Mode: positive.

{"spectrum_id": 1, "charge": "1+", "parent_mz": 265.1530, "mz_array": [87.044, 89.059, 100.075, 120.080, 166.085, 172.951, 190.962, 191.069, 219.148, 265.153], "intensity_array": [4, 7, 4, 64, 100, 7, 4, 3, 5, 37], "ann": ["C4H7O2+", "", "C5H10NO+", "C8H10N+", "C9H12NO2+ (loss of C5H9NO)", "", "", "", "C13H19N2O+ (loss of CH2O2)", "precursor"]}
Call: [M+H]+ of C14H20N2O3; a weak lead is 2-(5-aminopentanoylamino)-3-phenylpropanoic acid, NCCCCC(=O)NC(Cc1ccccc1)C(=O)O or something close to it. Likely class: Carboxylic acids and derivatives. (p = 0.51). Observed at 157 s.
Chance of each structure for C14H20N2O3 [M+H]+: 2-(5-aminopentanoylamino)-3-phenylpropanoic acid, NCCCCC(=O)NC(Cc1ccccc1)C(=O)O, p=0.23 | 2-(4-aminopentanoylamino)-3-phenylpropanoic acid, CC(N)CCC(=O)NC(Cc1ccccc1)C(=O)O, p=0.11 | 2-[(4-amino-2-methylbutanoyl)amino]-3-phenylpropanoic acid, CC(CCN)C(=O)NC(Cc1ccccc1)C(=O)O, p=0.04 | something else, p=0.62

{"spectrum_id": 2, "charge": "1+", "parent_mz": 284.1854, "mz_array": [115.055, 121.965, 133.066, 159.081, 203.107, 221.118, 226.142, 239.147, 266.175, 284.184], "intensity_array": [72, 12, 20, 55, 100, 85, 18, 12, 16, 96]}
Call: Mass differences fit H2O to 266.175. Observed at 79 s.

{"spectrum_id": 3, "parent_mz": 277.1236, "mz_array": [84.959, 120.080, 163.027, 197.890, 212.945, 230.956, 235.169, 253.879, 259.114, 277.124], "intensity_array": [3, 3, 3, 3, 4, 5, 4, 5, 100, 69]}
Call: Formula candidates: C16H21O2S+, score 0.10. Mass differences fit H2O to 259.114. Observed at 125 s.

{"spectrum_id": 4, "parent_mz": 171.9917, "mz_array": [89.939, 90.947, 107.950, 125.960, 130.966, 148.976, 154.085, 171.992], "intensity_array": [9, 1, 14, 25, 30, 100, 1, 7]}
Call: Likely inorganic or metal-containing ion. (p = 0.80). Observed at 126 s.

{"spectrum_id": 5, "charge": "1+", "parent_mz": 314.2153, "mz_array": [87.044, 89.059, 103.038, 131.069, 133.085, 151.096, 163.095, 207.121, 219.121, 237.132], "intensity_array": [100, 14, 12, 26, 8, 21, 16, 7, 46, 25], "ann": ["C4H7O2+", "C4H9O2+", "C4H7O3+", "C6H11O3+", "C6H13O3+", "C6H15O4+", "C7H15O4+", "", "C10H19O5+ (loss of C3H13NO2)", "C10H21O6+ (loss of C3H11NO)"]}
Call: Best ion formula, uncertain: C13H32NO7+. The call may need more than this one scan. (p = 0.68). Observed at 152 s.
Chance of each structure for C13H28O7 [M+NH4]+: hexaethylene glycol monomethyl ether, COCCOCCOCCOCCOCCOCCO, p=0.21 | OCCCOCCOCCOCCOCCOCCO, p=0.04 | something else, p=0.75

{"spectrum_id": 6, "charge": "1+", "parent_mz": 254.1946, "mz_array": [87.044, 89.059, 103.038, 103.075, 131.069, 133.085, 151.096, 209.137, 219.121, 254.195], "intensity_array": [76, 36, 8, 46, 33, 21, 25, 100, 11, 13], "ann": ["C4H7O2+", "C4H9O2+", "C4H7O3+", "C5H11O2+", "C6H11O3+", "C6H13O3+", "C6H15O4+", "C9H21O5+ (loss of C2H7N)", "", "precursor"]}
Call: Best ion formula, uncertain: C11H28NO5+. (p = 0.69). Observed at 148 s.

{"spectrum_id": 7, "charge": "1+", "parent_mz": 344.2258, "mz_array": [87.044, 89.059, 131.069, 157.085, 175.095, 263.147, 281.157, 326.216, 327.226, 344.222], "intensity_array": [100, 6, 9, 5, 51, 19, 2, 5, 4, 2], "ann": ["C4H7O2+", "C4H9O2+ (piece *CCOCCO)", "C6H11O3+", "C8H13O3+", "C8H15O4+", "C12H23O6+ (loss of C2H11NO2)", "", "C14H32NO7+ (loss of H2O)", "", "precursor"]}
Call: [M+NH4]+ of C14H30O8, probably heptaethylene glycol, OCCOCCOCCOCCOCCOCCOCCO. Likely class: Organooxygen compounds. A better scan would help confirm this. (p = 0.71). Observed at 148 s.
Chance of each structure for C14H30O8 [M+NH4]+: heptaethylene glycol, OCCOCCOCCOCCOCCOCCOCCO, p=0.71 | something else, p=0.29

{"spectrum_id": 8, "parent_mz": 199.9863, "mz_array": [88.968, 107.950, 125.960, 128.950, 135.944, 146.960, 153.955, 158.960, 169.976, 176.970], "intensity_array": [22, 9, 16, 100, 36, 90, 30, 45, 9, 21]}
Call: Likely inorganic or metal-containing ion. (p = 0.80). Observed at 136 s.

{"spectrum_id": 9, "parent_mz": 253.1165, "mz_array": [87.055, 89.059, 120.080, 166.085, 188.920, 207.112, 208.983, 229.928, 235.107, 253.117], "intensity_array": [5, 4, 69, 100, 5, 21, 16, 6, 6, 13], "ann": ["C3H7N2O+", "", "C8H10N+", "C9H12NO2+ (loss of C3H5NO2)", "", "C11H15N2O2+ (loss of CH2O2)", "", "", "C12H15N2O3+ (loss of H2O)", "precursor"]}
Call: [M+H]+ of C12H16N2O4; probably Ser-phe, NC(CO)C(=O)NC(Cc1ccccc1)C(=O)O or a near isomer. Likely class: Carboxylic acids and derivatives. (p = 0.89). Observed at 94 s.
Chance of each structure for C12H16N2O4 [M+H]+: Ser-phe, NC(CO)C(=O)NC(Cc1ccccc1)C(=O)O, p=0.89 | something else, p=0.11

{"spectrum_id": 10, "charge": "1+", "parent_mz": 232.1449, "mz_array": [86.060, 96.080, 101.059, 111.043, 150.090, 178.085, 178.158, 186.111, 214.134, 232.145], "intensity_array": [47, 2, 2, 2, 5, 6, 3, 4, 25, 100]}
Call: Mass differences fit H2O to 214.134. By mass alone: 150.090 C9H12NO+, 86.060 C4H8NO+. Observed at 146 s.

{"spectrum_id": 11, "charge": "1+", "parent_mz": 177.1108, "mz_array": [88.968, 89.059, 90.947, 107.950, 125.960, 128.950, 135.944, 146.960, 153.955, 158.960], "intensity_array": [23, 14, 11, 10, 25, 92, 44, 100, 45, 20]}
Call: Likely inorganic or metal-containing ion. (p = 0.80). Observed at 132 s.

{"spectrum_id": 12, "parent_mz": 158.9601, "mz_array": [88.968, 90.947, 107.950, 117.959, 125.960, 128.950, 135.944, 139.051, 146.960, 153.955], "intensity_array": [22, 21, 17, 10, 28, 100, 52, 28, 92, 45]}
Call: Likely inorganic or metal-containing ion. (p = 0.80). Observed at 129 s.

{"spectrum_id": 13, "charge": "1+", "parent_mz": 284.2048, "mz_array": [87.043, 89.059, 103.038, 103.075, 133.085, 151.095, 177.111, 195.121, 221.101, 239.147], "intensity_array": [5, 58, 22, 7, 52, 5, 9, 4, 11, 100], "ann": ["C4H7O2+", "C4H9O2+", "C4H7O3+", "C5H11O2+", "C6H13O3+", "C6H15O4+", "", "", "", "C10H23O6+ (loss of C2H7N)"]}
Call: Likely formula C12H26O6 ([M+NH4]+, ion C12H30NO6+). (p = 0.89). Observed at 143 s.

{"spectrum_id": 14, "charge": "1+", "parent_mz": 298.1841, "mz_array": [87.044, 89.059, 103.038, 131.069, 133.085, 175.096, 207.121, 247.084, 253.127, 275.078], "intensity_array": [100, 14, 19, 12, 15, 18, 13, 10, 30, 33], "ann": ["C4H7O2+", "C4H9O2+", "C4H7O3+", "C6H11O3+", "C6H13O3+", "", "C9H19O5+ (loss of C3H9NO2)", "", "C10H21O7+ (loss of C2H7N)", ""]}
Call: Likely formula C12H24O7 ([M+NH4]+, ion C12H28NO7+). (p = 0.88). Observed at 147 s.
Chance of each structure for C12H24O7 [M+NH4]+: CCOC(=O)COCCOCCOCCOCCO, p=0.48 | something else, p=0.52

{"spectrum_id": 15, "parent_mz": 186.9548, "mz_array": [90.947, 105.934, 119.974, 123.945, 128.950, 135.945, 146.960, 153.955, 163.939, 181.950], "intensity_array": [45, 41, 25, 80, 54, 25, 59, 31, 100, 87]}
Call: Likely inorganic or metal-containing ion. (p = 0.80). Observed at 122 s.

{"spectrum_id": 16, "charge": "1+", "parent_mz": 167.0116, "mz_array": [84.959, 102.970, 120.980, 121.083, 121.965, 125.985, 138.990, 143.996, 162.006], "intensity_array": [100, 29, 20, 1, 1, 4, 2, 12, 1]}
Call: Likely inorganic or metal-containing ion. (p = 0.80). Observed at 80 s.

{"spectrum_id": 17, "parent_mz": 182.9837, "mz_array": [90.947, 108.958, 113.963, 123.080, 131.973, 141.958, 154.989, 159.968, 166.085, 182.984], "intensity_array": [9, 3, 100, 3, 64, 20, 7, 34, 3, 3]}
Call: Reads as iron adduct ion (FeC5H7N2O2+). A better scan would help confirm this. (p = 0.89). Observed at 129 s.

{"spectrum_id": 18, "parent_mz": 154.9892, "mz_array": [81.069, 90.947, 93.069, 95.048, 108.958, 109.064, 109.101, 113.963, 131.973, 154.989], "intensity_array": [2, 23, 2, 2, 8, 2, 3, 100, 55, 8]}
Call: Reads as iron adduct ion (FeC4H7N2O+). (p = 0.92). Observed at 101 s.

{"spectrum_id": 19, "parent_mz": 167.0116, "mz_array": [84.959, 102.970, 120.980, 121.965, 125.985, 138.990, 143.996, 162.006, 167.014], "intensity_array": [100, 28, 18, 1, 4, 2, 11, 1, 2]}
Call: Likely inorganic or metal-containing ion. (p = 0.80). Observed at 128 s.

{"spectrum_id": 20, "parent_mz": 284.1839, "mz_array": [89.059, 107.070, 133.085, 151.095, 177.111, 195.121, 239.147, 248.163, 266.173, 284.183], "intensity_array": [55, 2, 52, 5, 9, 4, 100, 1, 2, 4], "ann": ["", "", "", "C6H15O4+", "", "", "", "", "", "precursor"]}
Call: Best ion formula, uncertain: C15H26NO4+. A better scan would help confirm this. (p = 0.90). Observed at 119 s.

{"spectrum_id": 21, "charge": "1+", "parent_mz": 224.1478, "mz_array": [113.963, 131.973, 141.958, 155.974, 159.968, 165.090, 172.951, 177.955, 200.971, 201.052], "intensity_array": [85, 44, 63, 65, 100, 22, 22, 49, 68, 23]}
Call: Not annotated. Observed at 104 s.

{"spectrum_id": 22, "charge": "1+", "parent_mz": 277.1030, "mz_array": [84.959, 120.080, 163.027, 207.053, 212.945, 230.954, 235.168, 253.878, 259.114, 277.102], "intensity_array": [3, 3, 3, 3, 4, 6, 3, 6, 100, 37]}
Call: Best ion formula, uncertain: C10H22KO6+. Another ion of the same compound would help confirm this. Observed at 124 s.

{"spectrum_id": 23, "charge": "1+", "parent_mz": 275.1106, "mz_array": [84.959, 117.054, 159.064, 185.172, 187.132, 210.949, 228.959, 251.884, 265.960, 275.110], "intensity_array": [5, 9, 100, 3, 7, 27, 12, 3, 3, 29], "ann": ["", "C5H9O3+", "C7H11O4+", "", "C10H19O3+ (loss of C2O4)", "", "", "", "", "precursor"]}
Call: Best ion formula, uncertain: C12H19O7+. (p = 0.56). Observed at 96 s.
Chance of each structure for C12H18O7 [M+H]+: 2,3-diacetyloxypropyl 4-oxopentanoate, CC(=O)CCC(=O)OCC(COC(C)=O)OC(C)=O, p=0.15 | CC(=O)CCC(=O)OC(COC(C)=O)COC(C)=O (in silico), p=0.07 | something else, p=0.78

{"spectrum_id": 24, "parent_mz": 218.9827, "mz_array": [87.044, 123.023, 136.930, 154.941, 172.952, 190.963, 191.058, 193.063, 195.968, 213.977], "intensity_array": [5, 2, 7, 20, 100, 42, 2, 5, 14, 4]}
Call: Likely inorganic or metal-containing ion. (p = 0.80). Observed at 92 s.

{"spectrum_id": 25, "charge": "1+", "parent_mz": 268.1738, "mz_array": [75.044, 101.059, 117.054, 131.069, 145.085, 159.064, 191.090, 206.026, 223.116, 233.100], "intensity_array": [13, 63, 100, 10, 10, 36, 32, 41, 9, 41], "ann": ["C3H7O2+", "C5H9O2+", "C5H9O3+", "C6H11O3+", "C7H13O3+", "", "C8H15O5+ (loss of C3H11NO)", "", "C9H19O6+ (loss of C2H7N)", ""]}
Call: Likely formula C11H22O6 ([M+NH4]+, ion C11H26NO6+). (p = 0.78). Observed at 156 s.

{"spectrum_id": 26, "charge": "1+", "parent_mz": 267.1322, "mz_array": [84.044, 98.984, 101.070, 120.080, 166.085, 220.904, 221.127, 238.915, 249.123, 267.133], "intensity_array": [5, 30, 5, 69, 100, 19, 18, 5, 12, 30], "ann": ["C4H6NO+", "", "C4H9N2O+", "C8H10N+", "C9H12NO2+", "", "C12H17N2O2+ (loss of CH2O2)", "", "C13H17N2O3+ (loss of H2O)", "precursor"]}
Call: [M+H]+ of C13H18N2O4; probably H-Thr-Phe-OH, CC(O)C(N)C(=O)NC(Cc1ccccc1)C(=O)O or a near isomer. Likely class: Carboxylic acids and derivatives. (p = 0.83). Observed at 109 s.
Chance of each structure for C13H18N2O4 [M+H]+: H-Thr-Phe-OH, CC(O)C(N)C(=O)NC(Cc1ccccc1)C(=O)O, p=0.83 | something else, p=0.17

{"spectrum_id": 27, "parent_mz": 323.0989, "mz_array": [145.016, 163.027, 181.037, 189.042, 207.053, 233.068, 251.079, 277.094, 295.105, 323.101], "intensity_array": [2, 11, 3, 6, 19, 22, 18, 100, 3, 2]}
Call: Likely metal adduct ion. (p = 0.51). Observed at 137 s.

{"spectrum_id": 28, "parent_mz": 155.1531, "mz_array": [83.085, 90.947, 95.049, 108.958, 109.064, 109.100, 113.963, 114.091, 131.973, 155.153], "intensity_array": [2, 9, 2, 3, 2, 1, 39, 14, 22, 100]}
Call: By mass alone: 83.085 C6H11+. Observed at 140 s.

{"spectrum_id": 29, "charge": "1+", "parent_mz": 270.1894, "mz_array": [87.044, 89.059, 103.038, 107.070, 133.085, 151.095, 163.095, 175.095, 193.106, 235.116], "intensity_array": [88, 62, 41, 61, 17, 87, 56, 100, 15, 16], "ann": ["C4H7O2+", "C4H9O2+", "C4H7O3+", "C4H11O3+", "C6H13O3+", "C6H15O4+", "", "C8H15O4+ (loss of C3H13NO2)", "C8H17O5+ (loss of C3H11NO)", ""]}
Call: Likely formula C11H24O6 ([M+NH4]+, ion C11H28NO6+). (p = 0.73). Observed at 115 s.

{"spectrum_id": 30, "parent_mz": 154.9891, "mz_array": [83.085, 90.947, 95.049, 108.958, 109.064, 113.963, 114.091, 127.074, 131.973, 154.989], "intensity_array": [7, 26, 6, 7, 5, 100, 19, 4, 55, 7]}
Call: Reads as iron adduct ion (FeC4H7N2O+). (p = 0.92). Observed at 136 s.

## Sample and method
Source given for the study: environmental samples
MS platform: Q Exactive
Bloom: 2
Material: sea spray aerosol
Time: time point B
Setting: BEAST 2018 mesocosm experiment
Title: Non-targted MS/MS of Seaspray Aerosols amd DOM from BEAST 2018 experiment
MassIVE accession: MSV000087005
